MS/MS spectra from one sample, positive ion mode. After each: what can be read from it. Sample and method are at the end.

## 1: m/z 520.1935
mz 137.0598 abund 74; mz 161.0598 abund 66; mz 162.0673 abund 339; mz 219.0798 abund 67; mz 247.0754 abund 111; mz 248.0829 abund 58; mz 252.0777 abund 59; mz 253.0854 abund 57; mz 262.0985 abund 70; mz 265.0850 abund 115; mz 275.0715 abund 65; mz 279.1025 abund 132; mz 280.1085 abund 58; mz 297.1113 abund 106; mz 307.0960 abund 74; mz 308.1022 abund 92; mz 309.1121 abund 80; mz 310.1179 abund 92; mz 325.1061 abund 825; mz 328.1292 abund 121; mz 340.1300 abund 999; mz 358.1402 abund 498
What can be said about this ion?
Mass differences fit C6H10O5 to 358.1402, C6H12O6 to 340.1300. Ranked ion formulas (unconfirmed): C22H35NO11P+ (score 0.22, explains 100%); C27H31NNaO8+ (score 0.18, explains 100%). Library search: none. Collision energy 27.5.

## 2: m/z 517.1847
mz 79.0547 abund 76 C6H7+; mz 107.0493 abund 239 C7H7O+; mz 119.0494 abund 83 C8H7O+; mz 131.0491 abund 95 C9H7O+; mz 147.0437 abund 256 C9H7O2+; mz 167.0700 abund 999 C9H11O3+; mz 191.0699 abund 257 C11H11O3+; mz 199.0750 abund 223 C13H11O2+; mz 233.0951 abund 243; mz 260.0820 abund 85; mz 261.0912 abund 227 C18H13O2+; mz 278.0935 abund 77; mz 289.0846 abund 335; mz 290.0930 abund 113 C19H14O3+•; mz 293.1165 abund 76 C19H17O3+; mz 306.0879 abund 93; mz 321.1116 abund 443 C20H17O4+ loss of C10H12O4; mz 322.1192 abund 63; mz 353.1380 abund 407 C21H21O5+ loss of C9H8O3
What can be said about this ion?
Ion C30H29O8+, likely [M+H]+ of C30H28O8; structure open. (p = 0.78). Collision energy 27.5.

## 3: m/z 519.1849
mz 85.0288 abund 248 C4H5O2+; mz 137.0594 abund 999 C8H9O2+; mz 161.0589 abund 235 C10H9O2+; mz 165.0543 abund 192 C9H9O3+; mz 175.0751 abund 184 C11H11O2+; mz 177.0538 abund 278 C10H9O3+; mz 219.0807 abund 155 C16H11O+; mz 247.0750 abund 242 C17H11O2+; mz 249.0910 abund 191 C17H13O2+; mz 261.0911 abund 296 C18H13O2+; mz 274.0630 abund 65; mz 275.0699 abund 126 C18H11O3+; mz 277.0850 abund 249 C18H13O3+; mz 279.1010 abund 203 C18H15O3+; mz 289.0846 abund 366; mz 306.0874 abund 129; mz 307.0950 abund 539; mz 309.1122 abund 153 C19H17O4+; mz 321.1118 abund 358 C20H17O4+ loss of C6H14O7; mz 327.1224 abund 480 C19H19O5+ loss of C7H12O6; mz 339.1226 abund 408 C20H19O5+ loss of C6H12O6; mz 357.1328 abund 471 C20H21O6+ loss of C6H10O5
What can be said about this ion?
[M+H]+ of C26H30O11; a weak lead is COc1cc(C2Oc3c(OC)cc(C=CC=O)cc3C2COC2OC(CO)C(O)C(O)C2O)ccc1O or something close to it. Likely class: 2-arylbenzofuran flavonoids. (p = 0.51). Collision energy 27.5.
Chance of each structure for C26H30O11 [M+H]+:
  0.20 COc1cc(C2Oc3c(OC)cc(C=CC=O)cc3C2COC2OC(CO)C(O)C(O)C2O)ccc1O
  0.80 other

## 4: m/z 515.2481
mz 69.0342 abund 41 C4H5O+; mz 81.0705 abund 50 C6H9+; mz 85.0287 abund 83 C4H5O2+; mz 97.0287 abund 50 C5H5O2+; mz 103.0393 abund 246 C4H7O3+; mz 107.0859 abund 246 C8H11+; mz 109.0286 abund 63 C6H5O2+; mz 114.0916 abund 167; mz 121.1011 abund 70 C9H13+; mz 127.0392 abund 223 C6H7O3+; mz 133.1011 abund 999 C10H13+; mz 135.0807 abund 75 C9H11O+; mz 137.0597 abund 49 C8H9O2+; mz 137.0959 abund 680 C9H13O+; mz 145.0282 abund 356 C9H5O2+; mz 147.0441 abund 85 C9H7O2+; mz 149.1323 abund 67 C11H17+; mz 177.0544 abund 903 C10H9O3+; mz 191.1428 abund 899 C13H19O+; mz 280.8466 abund 42; mz 372.8605 abund 49
Identity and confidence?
Ion C25H39O11+, likely [M+H]+ of C25H38O11; structure open. (p = 0.70). Collision energy 27.5.
Chance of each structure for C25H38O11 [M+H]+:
  0.07 CC1=CC(=O)CC(C)(C)C1C=CC(C)OC1OC(CO)C(O)C(OC(=O)CC(C)(O)CC(=O)O)C1O (in silico)
  0.06 CC1=CC(=O)CC(C)(C)C1C=CC(C)OC1OC(COC(=O)CC(C)(O)CC(=O)O)C(O)C(O)C1O (in silico)
  0.87 other

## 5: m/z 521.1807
mz 81.0340 abund 51 C5H5O+; mz 91.0547 abund 44 C7H7+; mz 137.0597 abund 999 C8H9O2+; mz 151.0751 abund 125 C9H11O2+; mz 160.0519 abund 77; mz 175.0751 abund 208 C11H11O2+; mz 199.0753 abund 143 C13H11O2+; mz 201.0544 abund 56 C12H9O3+; mz 203.0701 abund 43 C12H11O3+; mz 219.0656 abund 43 C12H11O4+; mz 259.0972 abund 51 C15H15O4+; mz 349.1072 abund 72 C21H17O5+ loss of C8H12O4; mz 367.1155 abund 44; mz 379.1164 abund 46 C22H19O6+ loss of C7H10O3; mz 521.1815 abund 145 C29H29O9+ (precursor)
Which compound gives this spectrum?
Ion C29H29O9+, likely [M+H]+ of C29H28O9; structure open. (p = 0.83). Collision energy 27.5.

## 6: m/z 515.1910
mz 137.0598 abund 215 C8H9O2+; mz 149.0597 abund 604 C9H9O2+; mz 151.0388 abund 866 C8H7O3+; mz 151.0755 abund 50 C9H11O2+; mz 177.0544 abund 999 C10H9O3+; mz 181.0647 abund 112 C13H9O+; mz 211.0741 abund 49; mz 213.0904 abund 188 C14H13O2+; mz 241.0846 abund 174; mz 271.0963 abund 105 C16H15O4+; mz 273.1116 abund 309 C16H17O4+; mz 299.0908 abund 114 C17H15O5+; mz 301.1063 abund 95 C17H17O5+
Best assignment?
Ion C27H31O10+, likely [M+H]+ of C27H30O10; structure open. (p = 0.80). Collision energy 27.5.
Chance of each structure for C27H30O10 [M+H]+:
  0.34 COc1cc(C(CO)C(=O)c2ccc(OC(CO)C(O)c3ccc(O)c(OC)c3)c(OC)c2)ccc1O
  0.66 other

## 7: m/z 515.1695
mz 119.0490 abund 55 C8H7O+; mz 147.0437 abund 224 C9H7O2+; mz 177.0542 abund 72 C10H9O3+; mz 231.0804 abund 91 C17H11O+; mz 248.0832 abund 72; mz 258.0671 abund 50; mz 259.0749 abund 180 C18H11O2+; mz 260.0819 abund 63; mz 275.0699 abund 70 C18H11O3+; mz 276.0781 abund 209 C18H12O3+•; mz 287.0698 abund 77 C19H11O3+; mz 289.0849 abund 78 C19H13O3+; mz 290.0928 abund 248 C19H14O3+•; mz 291.1003 abund 259; mz 304.0733 abund 67; mz 318.0873 abund 136; mz 319.0951 abund 265; mz 320.1049 abund 57; mz 321.0756 abund 70 C19H13O5+ loss of C11H14O3; mz 336.0987 abund 153 C20H16O5+•; mz 351.1219 abund 999 C21H19O5+ loss of C9H8O3
Best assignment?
Ion formula probably C30H27O8+. (p = 0.83). Collision energy 27.5.

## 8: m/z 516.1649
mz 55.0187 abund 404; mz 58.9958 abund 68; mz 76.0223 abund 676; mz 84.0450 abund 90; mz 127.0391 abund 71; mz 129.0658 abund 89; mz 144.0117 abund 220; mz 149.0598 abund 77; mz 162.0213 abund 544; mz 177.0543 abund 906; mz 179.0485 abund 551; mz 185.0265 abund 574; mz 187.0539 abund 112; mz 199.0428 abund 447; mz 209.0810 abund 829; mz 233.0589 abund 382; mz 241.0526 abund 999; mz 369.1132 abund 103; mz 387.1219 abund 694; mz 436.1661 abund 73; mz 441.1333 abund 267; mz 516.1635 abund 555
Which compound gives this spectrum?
Mass differences fit C2H5NO2 to 441.1333, C5H7NO3 to 387.1219. By mass alone: 129.0658 C5H9N2O2+, 127.0391 C6H7O3+, 84.0450 C4H6NO+. Ranked ion formulas (unconfirmed): C21H30N3O10S+ (score 0.08, explains 95%). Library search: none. Collision energy 27.5.

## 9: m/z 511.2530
mz 81.0705 abund 191 C6H9+; mz 85.0288 abund 599 C4H5O2+; mz 95.0863 abund 199 C7H11+; mz 107.0857 abund 230 C8H11+; mz 109.0285 abund 527 C6H5O2+; mz 121.1008 abund 196 C9H13+; mz 145.1013 abund 280 C11H13+; mz 149.0957 abund 188 C10H13O+; mz 171.1166 abund 210 C13H15+; mz 197.1322 abund 450 C15H17+; mz 241.1601 abund 227; mz 243.1735 abund 879 C17H23O+; mz 267.1739 abund 224 C19H23O+; mz 269.1899 abund 229 C19H25O+; mz 285.1844 abund 589 C19H25O2+; mz 287.2004 abund 860 C19H27O2+; mz 303.1959 abund 235 C19H27O3+; mz 305.2116 abund 499 C19H29O3+; mz 313.1793 abund 239 C20H25O3+ loss of C6H14O7; mz 331.1893 abund 459 C20H27O4+ loss of C6H12O6; mz 349.2006 abund 999 C20H29O5+ loss of C6H10O5; mz 511.2509 abund 193 C26H39O10+ (precursor)
Best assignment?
Ion C26H39O10+, likely [M+H]+ of C26H38O10; structure open. (p = 0.83). Collision energy 27.5.
Chance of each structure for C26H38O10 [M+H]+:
  0.14 CC1(C(O)COC2OC(CO)C(O)C(O)C2O)CCC2C(=CC3OC(=O)C4(C)C(=O)CCC2(C)C34)C1 (in silico)
  0.03 CC1(C(O)COC2OC(CO)C(O)C(O)C2O)CCC2C(=CC3OC(=O)C4(C)C5CCC2(CO5)C34)C1 (in silico)
  0.83 other

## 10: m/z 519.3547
mz 60.0815 abund 49 C3H10N+; mz 86.0968 abund 203 C5H12N+; mz 124.9997 abund 107 C2H6O4P+; mz 184.0729 abund 999 C5H15NO4P+; mz 519.3560 abund 67 C26H52N2O6P+ (precursor)
Annotation?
Probably SM 21:2;O2, C26H51N2O6P, as [M+H]+. (p = 0.86). Collision energy 27.5.

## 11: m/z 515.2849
mz 69.0342 abund 102 C4H5O+; mz 83.0863 abund 112 C6H11+; mz 85.0291 abund 540 C4H5O2+; mz 95.0859 abund 103 C7H11+; mz 97.0289 abund 235 C5H5O2+; mz 123.1170 abund 316 C9H15+; mz 133.1014 abund 452 C10H13+; mz 145.1010 abund 105 C11H13+; mz 147.1166 abund 105 C11H15+; mz 149.1324 abund 105 C11H17+; mz 175.1482 abund 101 C13H19+; mz 183.1170 abund 130 C14H15+; mz 185.1327 abund 116 C14H17+; mz 197.1324 abund 267 C15H17+; mz 239.1792 abund 130 C18H23+; mz 253.1961 abund 102 C19H25+; mz 281.1906 abund 102 C20H25O+; mz 299.2001 abund 306; mz 317.2105 abund 865 C20H29O3+ loss of C6H14O7; mz 335.2216 abund 999 C20H31O4+ loss of C6H12O6; mz 353.2318 abund 840 C20H33O5+ loss of C6H10O5; mz 515.2834 abund 292 C26H43O10+ (precursor)
Annotation?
Ion formula probably C26H43O10+. (p = 0.79). Collision energy 27.5.

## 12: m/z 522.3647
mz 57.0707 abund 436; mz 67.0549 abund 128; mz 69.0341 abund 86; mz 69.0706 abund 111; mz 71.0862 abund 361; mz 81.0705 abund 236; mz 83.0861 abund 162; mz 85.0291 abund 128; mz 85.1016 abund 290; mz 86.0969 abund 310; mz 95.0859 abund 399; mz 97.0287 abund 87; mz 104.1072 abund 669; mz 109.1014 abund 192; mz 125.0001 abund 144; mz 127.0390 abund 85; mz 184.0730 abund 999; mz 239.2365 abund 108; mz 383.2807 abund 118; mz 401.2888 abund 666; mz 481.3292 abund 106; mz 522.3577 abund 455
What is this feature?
By mass alone: 127.0390 C6H7O3+, 109.1014 C8H13+, 104.1072 C5H14NO+, 97.0287 C5H5O2+, 95.0859 C7H11+, 86.0969 C5H12N+, 85.1016 C6H13+, 85.0291 C4H5O2+, 83.0861 C6H11+, 81.0705 C6H9+, 71.0862 C5H11+, 69.0706 C5H9+, 69.0341 C4H5O+, 67.0549 C5H7+. Possible markers: 104.1072 (choline). Formula: undetermined. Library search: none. Collision energy 27.5.

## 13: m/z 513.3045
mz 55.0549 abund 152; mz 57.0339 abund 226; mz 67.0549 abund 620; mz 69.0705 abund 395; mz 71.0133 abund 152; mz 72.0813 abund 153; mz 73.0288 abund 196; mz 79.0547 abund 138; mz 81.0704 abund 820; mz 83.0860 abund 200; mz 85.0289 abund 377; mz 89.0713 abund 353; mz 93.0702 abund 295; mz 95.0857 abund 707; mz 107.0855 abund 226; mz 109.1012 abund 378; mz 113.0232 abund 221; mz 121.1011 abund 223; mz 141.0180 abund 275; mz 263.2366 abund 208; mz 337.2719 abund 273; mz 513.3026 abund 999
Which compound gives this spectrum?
Mass differences fit C6H8O6 to 337.2719. By mass alone: 121.1011 C9H13+, 113.0232 C5H5O3+, 109.1012 C8H13+, 107.0855 C8H11+, 95.0857 C7H11+, 93.0702 C7H9+, 89.0713 C3H9N2O+, 85.0289 C4H5O2+, 83.0860 C6H11+, 81.0704 C6H9+, 79.0547 C6H7+, 73.0288 C3H5O2+, 72.0813 C4H10N+, 71.0133 C3H3O2+, 69.0705 C5H9+, 67.0549 C5H7+, 57.0339 C3H5O+, 55.0549 C4H7+. Formula: undetermined. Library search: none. Collision energy 27.5.

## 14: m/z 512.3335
mz 60.0816 abund 126 C3H10N+; mz 86.0969 abund 406 C5H12N+; mz 104.1072 abund 999 C5H14NO+; mz 117.0547 abund 40 C5H9O3+; mz 124.9995 abund 172 C2H6O4P+; mz 184.0730 abund 971 C5H15NO4P+; mz 512.3339 abund 676 C24H51NO8P+ (precursor)
Best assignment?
Tentatively the lipid LPC 16:0;O (C24H50NO8P, [M+H]+). (p = 0.99). Collision energy 27.5.

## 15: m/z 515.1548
mz 127.0390 abund 51 C6H7O3+; mz 145.0283 abund 383 C9H5O2+; mz 177.0545 abund 999 C10H9O3+; mz 303.0862 abund 135 C16H15O6+; mz 515.1541 abund 60 C26H27O11+ (precursor)
Annotation?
Ion C26H27O11+, likely [M+H]+ of C26H26O11; structure open. (p = 0.71). Collision energy 27.5.
Chance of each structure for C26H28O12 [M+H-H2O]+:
  0.09 COc1cc(C=CC(=O)OC2C(O)C(O)C(O)C(OC(=O)C=Cc3ccc(O)c(OC)c3)C2O)ccc1O
  0.06 COc1cc(C=CC(=O)OC2C(O)C(O)C(OC(=O)C=Cc3ccc(O)c(OC)c3)C(O)C2O)ccc1O
  0.85 other

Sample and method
Source given for the study: Oryza sativa
Instrument: Q Exactive
Data set: Reference metabolome of Oryza sativa, several tissues, redundant spectra removed
